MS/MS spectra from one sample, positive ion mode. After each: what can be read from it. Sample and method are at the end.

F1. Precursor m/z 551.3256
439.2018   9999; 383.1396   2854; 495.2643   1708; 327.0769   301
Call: [M+H]+ of C34H47O4P; best candidate, uncertain: bis(2,4-ditert-butylphenyl) phenyl phosphate, CC(C)(C)c1ccc(OP(=O)(Oc2ccccc2)Oc2ccc(C(C)(C)C)cc2C(C)(C)C)c(C(C)(C)C)c1. Likely class: Organic phosphoric acids and derivatives. (p = 0.55). Eluted at 893 s.
Structure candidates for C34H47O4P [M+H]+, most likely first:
bis(2,4-ditert-butylphenyl) phenyl phosphate, CC(C)(C)c1ccc(OP(=O)(Oc2ccccc2)Oc2ccc(C(C)(C)C)cc2C(C)(C)C)c(C(C)(C)C)c1, p=0.55
something else, p=0.45
Fragment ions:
495.2643 C30H40O4P+ (loss of C4H8)
439.2018 C26H32O4P+
383.1396 C22H24O4P+

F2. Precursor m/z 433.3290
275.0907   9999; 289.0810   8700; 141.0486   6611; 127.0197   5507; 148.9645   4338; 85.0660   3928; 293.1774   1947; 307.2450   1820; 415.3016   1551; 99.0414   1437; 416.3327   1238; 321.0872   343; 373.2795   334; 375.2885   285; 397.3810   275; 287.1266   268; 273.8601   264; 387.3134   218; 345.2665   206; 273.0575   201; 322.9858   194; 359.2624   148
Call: Tentative composition C27H45O4+. A better scan would help confirm this. Much of the strong signal is not assigned to this ion. Eluted at 895 s.

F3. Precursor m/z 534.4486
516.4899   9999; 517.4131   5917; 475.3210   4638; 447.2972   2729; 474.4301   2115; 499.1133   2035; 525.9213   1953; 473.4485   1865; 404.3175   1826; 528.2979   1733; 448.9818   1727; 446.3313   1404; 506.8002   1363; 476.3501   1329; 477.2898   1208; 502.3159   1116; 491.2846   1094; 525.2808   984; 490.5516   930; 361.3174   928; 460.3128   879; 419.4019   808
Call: Tentative composition C33H60NO4+. Much of the strong signal is not assigned to this ion. Eluted at 901 s.

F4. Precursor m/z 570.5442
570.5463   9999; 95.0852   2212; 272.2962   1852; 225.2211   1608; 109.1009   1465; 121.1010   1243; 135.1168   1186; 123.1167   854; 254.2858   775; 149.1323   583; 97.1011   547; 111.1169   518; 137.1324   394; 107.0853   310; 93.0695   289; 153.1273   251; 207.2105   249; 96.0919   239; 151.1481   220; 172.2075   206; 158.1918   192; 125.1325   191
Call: Low-mass fragments fit 153.1273 C10H17O+, 151.1481 C11H19+, 149.1323 C11H17+, 137.1324 C10H17+, 135.1168 C10H15+, 125.1325 C9H17+, 123.1167 C9H15+, 121.1010 C9H13+, 111.1169 C8H15+, 109.1009 C8H13+, 107.0853 C8H11+, 97.1011 C7H13+, 95.0852 C7H11+, 93.0695 C7H9+. Eluted at 907 s.

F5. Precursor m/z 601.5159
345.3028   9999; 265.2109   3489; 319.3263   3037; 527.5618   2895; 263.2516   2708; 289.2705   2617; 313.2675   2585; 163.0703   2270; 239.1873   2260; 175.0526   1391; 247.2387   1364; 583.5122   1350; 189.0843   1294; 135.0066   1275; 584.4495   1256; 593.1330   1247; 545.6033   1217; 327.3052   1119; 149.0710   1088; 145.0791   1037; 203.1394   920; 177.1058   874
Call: The ion is C39H69O4+. A better scan would help confirm this. Eluted at 923 s.

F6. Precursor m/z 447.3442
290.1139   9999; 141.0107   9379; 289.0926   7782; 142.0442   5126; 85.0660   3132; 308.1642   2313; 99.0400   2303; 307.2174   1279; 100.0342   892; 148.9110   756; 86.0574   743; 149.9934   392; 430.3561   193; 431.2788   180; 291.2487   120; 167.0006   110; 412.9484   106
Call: Tentative composition C28H47O4+. A better scan would help confirm this. Much of the strong signal is not assigned to this ion. Eluted at 936 s.

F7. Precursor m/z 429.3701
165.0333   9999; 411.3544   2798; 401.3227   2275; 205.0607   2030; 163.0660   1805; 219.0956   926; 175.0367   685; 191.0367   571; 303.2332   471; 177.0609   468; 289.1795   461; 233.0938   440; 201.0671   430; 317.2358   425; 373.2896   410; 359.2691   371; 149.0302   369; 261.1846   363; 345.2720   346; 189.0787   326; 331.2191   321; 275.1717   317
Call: The ion is C29H49O2+. A better scan would help confirm this. Eluted at 937 s.

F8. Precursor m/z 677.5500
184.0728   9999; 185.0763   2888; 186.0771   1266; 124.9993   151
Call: Likely inorganic or metal-containing ion. A better scan would help confirm this. (p = 0.65). Eluted at 938 s.

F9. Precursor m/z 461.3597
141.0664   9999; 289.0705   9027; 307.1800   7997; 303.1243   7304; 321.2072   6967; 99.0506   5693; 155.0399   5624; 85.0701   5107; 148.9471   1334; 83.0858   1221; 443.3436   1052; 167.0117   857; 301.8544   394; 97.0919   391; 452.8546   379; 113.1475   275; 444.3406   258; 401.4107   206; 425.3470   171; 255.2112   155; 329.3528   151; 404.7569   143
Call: Tentative composition C29H49O4+. A better scan would help confirm this. Much of the strong signal is not assigned to this ion. Eluted at 942 s.

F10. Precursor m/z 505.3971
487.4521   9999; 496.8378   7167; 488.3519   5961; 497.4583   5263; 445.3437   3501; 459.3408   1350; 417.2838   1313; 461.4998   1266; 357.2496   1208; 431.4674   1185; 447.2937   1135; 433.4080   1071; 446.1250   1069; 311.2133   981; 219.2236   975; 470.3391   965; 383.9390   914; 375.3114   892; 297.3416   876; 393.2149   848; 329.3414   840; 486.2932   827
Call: Tentative composition C30H53N2O4+. A better scan would help confirm this. Much of the strong signal is not assigned to this ion. Eluted at 943 s.

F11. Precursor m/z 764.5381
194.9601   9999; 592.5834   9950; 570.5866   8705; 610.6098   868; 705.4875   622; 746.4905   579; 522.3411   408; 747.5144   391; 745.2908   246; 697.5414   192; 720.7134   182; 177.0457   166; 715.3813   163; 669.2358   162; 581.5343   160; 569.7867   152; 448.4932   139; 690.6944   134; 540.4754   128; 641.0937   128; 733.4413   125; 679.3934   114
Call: Tentative composition C40H79NO10P+. A better scan would help confirm this. Eluted at 946 s.

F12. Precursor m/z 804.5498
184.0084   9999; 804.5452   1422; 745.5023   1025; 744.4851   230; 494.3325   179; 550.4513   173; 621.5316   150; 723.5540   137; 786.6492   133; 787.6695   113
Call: Tentative composition C46H79NO8P+. A better scan would help confirm this. Eluted at 964 s.

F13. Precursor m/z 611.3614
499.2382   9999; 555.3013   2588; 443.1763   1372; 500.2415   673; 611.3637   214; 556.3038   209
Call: Tentative composition C40H52O3P+. Likely class: Benzene and substituted derivatives. (p = 0.66). Eluted at 971 s.
Structure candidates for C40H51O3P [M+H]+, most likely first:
CC(C)(C)c1ccc(OP(Oc2ccc(-c3ccccc3)cc2)Oc2ccc(C(C)(C)C)cc2C(C)(C)C)c(C(C)(C)C)c1 (in silico), p=0.10
something else, p=0.90
Fragment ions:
611.3637 C40H52O3P+ (precursor)
555.3013 C36H44O3P+ (loss of C4H8)
499.2382 C32H36O3P+
443.1763 C28H28O3P+

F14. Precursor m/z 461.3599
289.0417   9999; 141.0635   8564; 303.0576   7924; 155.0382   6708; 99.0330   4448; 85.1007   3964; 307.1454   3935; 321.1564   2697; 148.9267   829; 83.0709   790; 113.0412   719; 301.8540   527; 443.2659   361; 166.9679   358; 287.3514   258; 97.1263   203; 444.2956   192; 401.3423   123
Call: Tentative composition C29H49O4+. A better scan would help confirm this. Much of the strong signal is not assigned to this ion. Eluted at 972 s.

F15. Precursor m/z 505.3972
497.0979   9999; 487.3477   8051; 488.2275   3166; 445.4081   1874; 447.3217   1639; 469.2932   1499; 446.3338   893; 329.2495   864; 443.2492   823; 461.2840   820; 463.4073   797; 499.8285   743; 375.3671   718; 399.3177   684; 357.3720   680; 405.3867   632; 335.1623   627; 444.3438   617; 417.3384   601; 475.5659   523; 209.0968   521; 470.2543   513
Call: Tentative composition C30H53N2O4+. A better scan would help confirm this. Much of the strong signal is not assigned to this ion. Eluted at 977 s.

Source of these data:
Source: Homo sapiens
Instrument: LTQ Velos ETD
Clinical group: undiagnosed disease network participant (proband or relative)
Method: LC-MS/MS lipidomics, positive mode
Material: blood plasma
Project: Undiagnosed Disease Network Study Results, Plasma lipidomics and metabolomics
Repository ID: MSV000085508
